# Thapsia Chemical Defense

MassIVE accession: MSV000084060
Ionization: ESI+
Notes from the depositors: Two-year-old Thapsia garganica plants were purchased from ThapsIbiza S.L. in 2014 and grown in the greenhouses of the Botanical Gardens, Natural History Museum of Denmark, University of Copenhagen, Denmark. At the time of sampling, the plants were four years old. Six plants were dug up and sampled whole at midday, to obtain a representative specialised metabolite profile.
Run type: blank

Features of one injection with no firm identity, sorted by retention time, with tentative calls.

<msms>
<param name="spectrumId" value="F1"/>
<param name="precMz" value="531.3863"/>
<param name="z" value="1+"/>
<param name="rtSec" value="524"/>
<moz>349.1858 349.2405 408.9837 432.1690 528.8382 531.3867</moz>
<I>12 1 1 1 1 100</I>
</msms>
The ion is C27H56NaO8+. This ion alone may not settle the call.

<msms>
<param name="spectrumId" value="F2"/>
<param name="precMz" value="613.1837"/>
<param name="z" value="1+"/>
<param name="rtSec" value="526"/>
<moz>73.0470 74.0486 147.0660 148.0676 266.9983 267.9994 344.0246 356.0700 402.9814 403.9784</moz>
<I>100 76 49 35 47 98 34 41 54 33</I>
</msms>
Reads as siloxane background ion. A better scan would help confirm this. Confidence 0.93.

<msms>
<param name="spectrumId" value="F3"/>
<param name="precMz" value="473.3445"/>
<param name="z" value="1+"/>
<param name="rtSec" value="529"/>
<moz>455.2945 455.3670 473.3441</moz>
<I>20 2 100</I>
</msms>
Ion formula probably C24H50NaO7+. A better scan would help confirm this.

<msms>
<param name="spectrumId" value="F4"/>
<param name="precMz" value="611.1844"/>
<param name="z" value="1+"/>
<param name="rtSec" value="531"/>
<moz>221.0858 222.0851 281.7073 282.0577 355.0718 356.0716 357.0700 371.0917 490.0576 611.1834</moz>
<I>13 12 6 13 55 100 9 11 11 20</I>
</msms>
Reads as siloxane background ion. A better scan would help confirm this. Confidence 0.93.

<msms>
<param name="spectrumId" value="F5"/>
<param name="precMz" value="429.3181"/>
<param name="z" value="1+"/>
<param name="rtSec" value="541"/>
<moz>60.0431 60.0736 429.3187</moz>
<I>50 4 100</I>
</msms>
Ion formula probably C22H46NaO6+. A better scan would help confirm this.

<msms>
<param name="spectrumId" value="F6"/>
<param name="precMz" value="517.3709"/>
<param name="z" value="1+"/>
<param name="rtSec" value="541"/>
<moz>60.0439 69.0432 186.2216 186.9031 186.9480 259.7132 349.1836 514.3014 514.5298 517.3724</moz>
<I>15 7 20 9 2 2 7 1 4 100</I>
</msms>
Ion formula probably C26H54NaO8+. A better scan would help confirm this.

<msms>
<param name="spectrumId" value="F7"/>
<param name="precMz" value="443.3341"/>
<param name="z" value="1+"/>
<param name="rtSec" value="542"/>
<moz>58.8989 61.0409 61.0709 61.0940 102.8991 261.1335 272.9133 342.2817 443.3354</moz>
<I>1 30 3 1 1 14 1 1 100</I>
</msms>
The ion is C23H48NaO6+. A better scan would help confirm this.

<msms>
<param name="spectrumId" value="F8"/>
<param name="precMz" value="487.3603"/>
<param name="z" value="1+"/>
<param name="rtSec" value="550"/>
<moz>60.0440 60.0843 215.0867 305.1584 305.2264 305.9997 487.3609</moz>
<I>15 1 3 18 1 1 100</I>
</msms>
Tentatively CCCCCCCCCCCCCOCCOCCOCCOCCOCCOCCO or a related isomer (C25H52O7, [M+Na]+). A better scan would help confirm this. Confidence 0.50.
Ranked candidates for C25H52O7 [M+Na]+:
  CCCCCCCCCCCCCOCCOCCOCCOCCOCCOCCO (50%)
  CC(C)CCCCCCCCCCOCCOCCOCCOCCOCCOCCO (3%)
  none of these (47%)
Annotated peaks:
  487.3609 C25H52NaO7+ precursor
  305.1584 C12H26NaO7+
  215.0867 C8H16NaO5+

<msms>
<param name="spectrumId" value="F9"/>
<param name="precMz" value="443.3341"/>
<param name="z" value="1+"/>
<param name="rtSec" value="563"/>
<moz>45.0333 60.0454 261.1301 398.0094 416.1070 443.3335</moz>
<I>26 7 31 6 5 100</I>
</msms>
Ion formula probably C23H48NaO6+. A better scan would help confirm this. Confidence 0.84.
Ranked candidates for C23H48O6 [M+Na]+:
  2-[2-[2-[2-(2-tridecoxyethoxy)ethoxy]ethoxy]ethoxy]ethanol, CCCCCCCCCCCCCOCCOCCOCCOCCOCCO (19%)
  CCCCCCCCC(CCCC)OCCOCCOCCOCCOCCO (4%)
  CCCCCCCC(CCCCC)OCCOCCOCCOCCOCCO (3%)
  CCCCCCCCCC(CCC)OCCOCCOCCOCCOCCO (3%)
  none of these (71%)
Annotated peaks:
  443.3335 C23H48NaO6+ precursor
  261.1301 C10H22NaO6+
  45.0333 C2H5O+

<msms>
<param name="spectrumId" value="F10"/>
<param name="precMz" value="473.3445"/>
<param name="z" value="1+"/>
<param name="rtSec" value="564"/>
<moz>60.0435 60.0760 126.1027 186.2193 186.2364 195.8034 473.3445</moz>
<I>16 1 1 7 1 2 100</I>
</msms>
Ion formula probably C24H50NaO7+. A better scan would help confirm this.

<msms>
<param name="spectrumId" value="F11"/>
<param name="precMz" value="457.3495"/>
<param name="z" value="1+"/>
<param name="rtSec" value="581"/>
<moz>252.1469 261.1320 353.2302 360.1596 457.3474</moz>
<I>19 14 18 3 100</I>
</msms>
Ion formula probably C24H50NaO6+. A better scan would help confirm this.

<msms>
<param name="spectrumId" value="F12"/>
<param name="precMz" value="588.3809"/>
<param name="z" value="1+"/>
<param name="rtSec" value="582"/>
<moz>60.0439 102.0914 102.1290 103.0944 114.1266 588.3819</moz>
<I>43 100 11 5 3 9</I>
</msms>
By mass alone: 60.0439 C2H6NO+. Tentative formulas, best first: C34H55NO5P+ (score 0.11, explains 69%).

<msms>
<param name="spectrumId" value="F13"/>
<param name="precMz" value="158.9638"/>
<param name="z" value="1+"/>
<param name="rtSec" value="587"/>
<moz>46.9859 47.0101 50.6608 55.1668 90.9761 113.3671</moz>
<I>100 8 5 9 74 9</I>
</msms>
Reads as inorganic or metal-containing ion. Confidence 0.80.

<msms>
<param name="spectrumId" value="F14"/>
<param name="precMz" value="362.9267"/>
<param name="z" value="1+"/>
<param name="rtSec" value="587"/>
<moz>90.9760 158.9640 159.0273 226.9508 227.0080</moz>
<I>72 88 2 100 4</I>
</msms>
Reads as inorganic or metal-containing ion. Confidence 0.80.

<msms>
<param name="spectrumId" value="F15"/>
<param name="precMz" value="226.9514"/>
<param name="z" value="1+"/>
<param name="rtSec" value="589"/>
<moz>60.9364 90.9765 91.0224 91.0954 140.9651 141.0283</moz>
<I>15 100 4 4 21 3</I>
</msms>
Probably not a sample metabolite as such: salt cluster ion, C3HO4F3Na3+. A better scan would help confirm this. Confidence 0.95.

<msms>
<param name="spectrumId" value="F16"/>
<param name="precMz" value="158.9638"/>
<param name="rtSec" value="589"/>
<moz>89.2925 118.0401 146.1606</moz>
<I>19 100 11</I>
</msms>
Reads as inorganic or metal-containing ion. A better scan would help confirm this. Confidence 0.75.

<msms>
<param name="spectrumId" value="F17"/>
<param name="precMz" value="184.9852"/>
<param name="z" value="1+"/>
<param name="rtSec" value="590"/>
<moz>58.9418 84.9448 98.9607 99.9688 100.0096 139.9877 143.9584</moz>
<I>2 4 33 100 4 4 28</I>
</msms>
Reads as inorganic or metal-containing ion. Confidence 0.80.

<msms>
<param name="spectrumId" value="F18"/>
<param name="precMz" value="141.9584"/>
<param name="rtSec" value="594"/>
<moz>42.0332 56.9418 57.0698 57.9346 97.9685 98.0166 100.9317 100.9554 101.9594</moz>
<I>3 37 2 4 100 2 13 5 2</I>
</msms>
Reads as inorganic or metal-containing ion. Confidence 0.80.

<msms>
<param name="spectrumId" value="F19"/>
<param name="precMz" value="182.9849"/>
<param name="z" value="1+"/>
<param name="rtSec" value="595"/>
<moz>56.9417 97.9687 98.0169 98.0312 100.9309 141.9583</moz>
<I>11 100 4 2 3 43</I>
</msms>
Probably not a sample metabolite as such: iron adduct ion, FeC5H7N2O2+. Confidence 0.81.

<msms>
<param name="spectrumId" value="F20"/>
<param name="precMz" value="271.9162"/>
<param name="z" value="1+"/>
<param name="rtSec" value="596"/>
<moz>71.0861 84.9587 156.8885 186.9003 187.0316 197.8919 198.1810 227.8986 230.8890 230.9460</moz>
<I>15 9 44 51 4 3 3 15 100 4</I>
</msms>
Reads as inorganic or metal-containing ion. Confidence 0.80.

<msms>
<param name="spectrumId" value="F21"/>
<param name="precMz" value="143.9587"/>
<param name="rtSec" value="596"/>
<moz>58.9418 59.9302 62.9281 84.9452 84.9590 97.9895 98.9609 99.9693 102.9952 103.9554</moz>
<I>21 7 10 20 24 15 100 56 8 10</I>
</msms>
Reads as inorganic or metal-containing ion. Confidence 0.80.

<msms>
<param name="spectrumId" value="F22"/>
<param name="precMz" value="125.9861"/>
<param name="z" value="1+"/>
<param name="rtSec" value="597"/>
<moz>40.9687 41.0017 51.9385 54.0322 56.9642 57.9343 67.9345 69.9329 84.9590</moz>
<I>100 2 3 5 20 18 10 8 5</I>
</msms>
Reads as inorganic or metal-containing ion. Confidence 0.80.

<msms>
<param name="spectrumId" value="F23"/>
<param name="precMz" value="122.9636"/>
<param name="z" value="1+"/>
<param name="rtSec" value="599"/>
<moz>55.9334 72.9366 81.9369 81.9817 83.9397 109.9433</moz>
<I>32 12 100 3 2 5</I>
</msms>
Reads as inorganic or metal-containing ion. Confidence 0.80.
